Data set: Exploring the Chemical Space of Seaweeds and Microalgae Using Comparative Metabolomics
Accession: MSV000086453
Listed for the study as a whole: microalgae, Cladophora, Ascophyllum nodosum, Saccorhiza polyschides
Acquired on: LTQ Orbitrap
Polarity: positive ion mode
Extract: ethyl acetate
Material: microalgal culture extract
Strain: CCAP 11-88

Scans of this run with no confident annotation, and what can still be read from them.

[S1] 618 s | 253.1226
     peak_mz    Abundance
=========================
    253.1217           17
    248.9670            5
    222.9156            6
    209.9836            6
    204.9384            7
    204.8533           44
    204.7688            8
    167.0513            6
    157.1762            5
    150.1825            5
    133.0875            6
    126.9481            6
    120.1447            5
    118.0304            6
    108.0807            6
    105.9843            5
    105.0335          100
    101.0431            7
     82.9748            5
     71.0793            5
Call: Tentative composition C17H17O2+. This scan alone may not settle the call. (p = 0.81).
Peak assignments: 253.1217 C17H17O2+ precursor; 105.0335 C7H5O+ loss of C10H12O

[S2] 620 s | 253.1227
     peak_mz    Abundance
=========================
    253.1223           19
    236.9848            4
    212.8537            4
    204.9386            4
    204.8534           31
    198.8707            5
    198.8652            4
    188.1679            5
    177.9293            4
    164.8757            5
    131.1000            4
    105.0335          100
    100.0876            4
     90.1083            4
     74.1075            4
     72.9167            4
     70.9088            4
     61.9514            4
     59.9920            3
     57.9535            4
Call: Tentative composition C17H17O2+. This scan alone may not settle the call. (p = 0.81).
Peak assignments: 253.1223 C17H17O2+ precursor; 105.0335 C7H5O+ loss of C10H12O

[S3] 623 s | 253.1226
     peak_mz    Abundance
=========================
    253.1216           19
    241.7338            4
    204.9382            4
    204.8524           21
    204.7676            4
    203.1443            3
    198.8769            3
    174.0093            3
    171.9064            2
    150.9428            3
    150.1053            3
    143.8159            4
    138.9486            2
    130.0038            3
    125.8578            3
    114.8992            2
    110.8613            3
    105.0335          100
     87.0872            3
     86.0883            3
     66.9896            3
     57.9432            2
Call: Ion C17H17O2+, likely [M+H]+ of C17H16O2; structure open. This scan alone may not settle the call. (p = 0.71).
Peak assignments: 253.1216 C17H17O2+ precursor; 105.0335 C7H5O+ loss of C10H12O

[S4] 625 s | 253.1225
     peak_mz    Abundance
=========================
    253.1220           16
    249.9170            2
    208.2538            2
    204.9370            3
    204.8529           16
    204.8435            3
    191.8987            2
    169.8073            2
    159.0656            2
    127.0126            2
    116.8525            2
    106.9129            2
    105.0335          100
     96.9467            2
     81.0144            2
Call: Tentative composition C17H17O2+. This scan alone may not settle the call. (p = 0.81).
Peak assignments: 253.1220 C17H17O2+ precursor; 105.0335 C7H5O+ loss of C10H12O

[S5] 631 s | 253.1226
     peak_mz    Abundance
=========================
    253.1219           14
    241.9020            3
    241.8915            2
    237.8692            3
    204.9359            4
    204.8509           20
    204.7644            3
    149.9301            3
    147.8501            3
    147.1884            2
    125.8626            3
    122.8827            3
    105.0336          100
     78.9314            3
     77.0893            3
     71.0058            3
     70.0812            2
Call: Tentative composition C17H17O2+. This scan alone may not settle the call. (p = 0.81).
Peak assignments: 253.1219 C17H17O2+ precursor; 105.0336 C7H5O+ loss of C10H12O

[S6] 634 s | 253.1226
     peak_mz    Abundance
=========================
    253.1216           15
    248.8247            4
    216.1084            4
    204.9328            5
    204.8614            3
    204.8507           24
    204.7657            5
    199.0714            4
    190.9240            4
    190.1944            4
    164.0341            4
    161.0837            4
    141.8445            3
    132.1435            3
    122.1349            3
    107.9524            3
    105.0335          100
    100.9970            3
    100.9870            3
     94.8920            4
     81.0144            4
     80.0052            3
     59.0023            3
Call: Tentative composition C17H17O2+. This scan alone may not settle the call. (p = 0.81).
Peak assignments: 253.1216 C17H17O2+ precursor; 105.0335 C7H5O+ loss of C10H12O

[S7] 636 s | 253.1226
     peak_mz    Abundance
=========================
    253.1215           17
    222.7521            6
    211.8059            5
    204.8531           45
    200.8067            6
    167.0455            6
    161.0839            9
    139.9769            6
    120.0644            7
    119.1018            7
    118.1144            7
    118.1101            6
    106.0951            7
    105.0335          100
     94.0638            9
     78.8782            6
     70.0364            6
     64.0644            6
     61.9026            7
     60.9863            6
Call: Tentative composition C17H17O2+. This scan alone may not settle the call. (p = 0.81).
Peak assignments: 253.1215 C17H17O2+ precursor; 105.0335 C7H5O+ loss of C10H12O

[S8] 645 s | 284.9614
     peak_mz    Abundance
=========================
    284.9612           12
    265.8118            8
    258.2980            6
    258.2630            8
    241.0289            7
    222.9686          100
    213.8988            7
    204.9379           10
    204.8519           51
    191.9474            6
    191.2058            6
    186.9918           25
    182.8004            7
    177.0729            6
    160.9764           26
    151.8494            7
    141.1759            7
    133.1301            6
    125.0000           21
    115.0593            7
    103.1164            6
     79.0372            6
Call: Likely Tris(2-chloroethyl) phosphate, O=P(OCCCl)(OCCCl)OCCCl (C6H12Cl3O4P, [M+H]+). Likely class: Organic phosphoric acids and derivatives. (p = 0.87).
Possible structures for C6H12Cl3O4P [M+H]+ (probability): Tris(2-chloroethyl) phosphate, O=P(OCCCl)(OCCCl)OCCCl (87%); something else (13%)

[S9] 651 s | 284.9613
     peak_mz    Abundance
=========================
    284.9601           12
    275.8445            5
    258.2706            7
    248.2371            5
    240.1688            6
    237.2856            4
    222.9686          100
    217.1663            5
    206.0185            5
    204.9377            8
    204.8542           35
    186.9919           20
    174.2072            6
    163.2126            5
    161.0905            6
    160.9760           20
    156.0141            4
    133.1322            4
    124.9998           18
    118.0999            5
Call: Likely Tris(2-chloroethyl) phosphate, O=P(OCCCl)(OCCCl)OCCCl (C6H12Cl3O4P, [M+H]+). This scan alone may not settle the call. (p = 0.81).
Possible structures for C6H12Cl3O4P [M+H]+ (probability): Tris(2-chloroethyl) phosphate, O=P(OCCCl)(OCCCl)OCCCl (81%); something else (19%)

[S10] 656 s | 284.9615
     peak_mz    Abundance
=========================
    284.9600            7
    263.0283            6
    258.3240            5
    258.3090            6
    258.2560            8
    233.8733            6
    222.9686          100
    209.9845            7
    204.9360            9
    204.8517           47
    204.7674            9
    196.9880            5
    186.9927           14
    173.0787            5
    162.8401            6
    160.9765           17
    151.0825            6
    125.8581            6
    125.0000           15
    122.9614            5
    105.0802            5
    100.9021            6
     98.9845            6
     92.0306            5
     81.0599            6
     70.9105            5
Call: [M+H]+ of C6H12Cl3O4P; best candidate, uncertain: Tris(2-chloroethyl) phosphate, O=P(OCCCl)(OCCCl)OCCCl. Likely class: Organic phosphoric acids and derivatives. (p = 0.62).
Possible structures for C6H12Cl3O4P [M+H]+ (probability): Tris(2-chloroethyl) phosphate, O=P(OCCCl)(OCCCl)OCCCl (62%); something else (38%)

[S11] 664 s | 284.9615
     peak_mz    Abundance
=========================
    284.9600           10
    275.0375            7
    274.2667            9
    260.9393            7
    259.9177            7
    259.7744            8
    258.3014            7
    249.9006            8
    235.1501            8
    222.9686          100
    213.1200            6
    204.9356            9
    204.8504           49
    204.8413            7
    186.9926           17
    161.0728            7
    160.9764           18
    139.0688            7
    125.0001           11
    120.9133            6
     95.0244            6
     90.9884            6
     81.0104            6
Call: Likely Tris(2-chloroethyl) phosphate, O=P(OCCCl)(OCCCl)OCCCl (C6H12Cl3O4P, [M+H]+). (p = 0.87).
Possible structures for C6H12Cl3O4P [M+H]+ (probability): Tris(2-chloroethyl) phosphate, O=P(OCCCl)(OCCCl)OCCCl (87%); something else (13%)

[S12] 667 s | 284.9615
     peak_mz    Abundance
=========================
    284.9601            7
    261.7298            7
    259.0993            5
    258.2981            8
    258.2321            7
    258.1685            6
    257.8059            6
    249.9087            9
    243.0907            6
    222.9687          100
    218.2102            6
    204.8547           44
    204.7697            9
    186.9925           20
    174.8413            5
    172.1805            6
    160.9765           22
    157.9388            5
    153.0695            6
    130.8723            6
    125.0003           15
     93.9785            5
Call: Likely Tris(2-chloroethyl) phosphate, O=P(OCCCl)(OCCCl)OCCCl (C6H12Cl3O4P, [M+H]+). Likely class: Organic phosphoric acids and derivatives. (p = 0.87).
Possible structures for C6H12Cl3O4P [M+H]+ (probability): Tris(2-chloroethyl) phosphate, O=P(OCCCl)(OCCCl)OCCCl (87%); something else (13%)

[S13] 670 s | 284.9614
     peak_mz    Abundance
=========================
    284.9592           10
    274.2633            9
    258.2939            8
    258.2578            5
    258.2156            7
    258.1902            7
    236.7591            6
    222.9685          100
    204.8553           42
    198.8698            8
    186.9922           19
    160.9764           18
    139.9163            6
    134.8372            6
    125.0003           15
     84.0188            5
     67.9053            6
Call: Likely Tris(2-chloroethyl) phosphate, O=P(OCCCl)(OCCCl)OCCCl (C6H12Cl3O4P, [M+H]+). This scan alone may not settle the call. (p = 0.81).
Possible structures for C6H12Cl3O4P [M+H]+ (probability): Tris(2-chloroethyl) phosphate, O=P(OCCCl)(OCCCl)OCCCl (81%); something else (19%)

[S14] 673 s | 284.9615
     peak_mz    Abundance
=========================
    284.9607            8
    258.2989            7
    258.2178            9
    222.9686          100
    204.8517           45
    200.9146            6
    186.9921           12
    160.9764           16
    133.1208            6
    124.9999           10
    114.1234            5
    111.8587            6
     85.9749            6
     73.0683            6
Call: Likely Tris(2-chloroethyl) phosphate, O=P(OCCCl)(OCCCl)OCCCl (C6H12Cl3O4P, [M+H]+). This scan alone may not settle the call. (p = 0.81).
Possible structures for C6H12Cl3O4P [M+H]+ (probability): Tris(2-chloroethyl) phosphate, O=P(OCCCl)(OCCCl)OCCCl (81%); something else (19%)

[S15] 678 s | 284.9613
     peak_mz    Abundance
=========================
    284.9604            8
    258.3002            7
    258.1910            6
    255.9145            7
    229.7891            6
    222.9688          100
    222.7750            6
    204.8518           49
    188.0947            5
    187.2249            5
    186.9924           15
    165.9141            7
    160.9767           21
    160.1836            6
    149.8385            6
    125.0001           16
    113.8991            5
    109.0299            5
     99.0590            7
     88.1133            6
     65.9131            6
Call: Likely Tris(2-chloroethyl) phosphate, O=P(OCCCl)(OCCCl)OCCCl (C6H12Cl3O4P, [M+H]+).
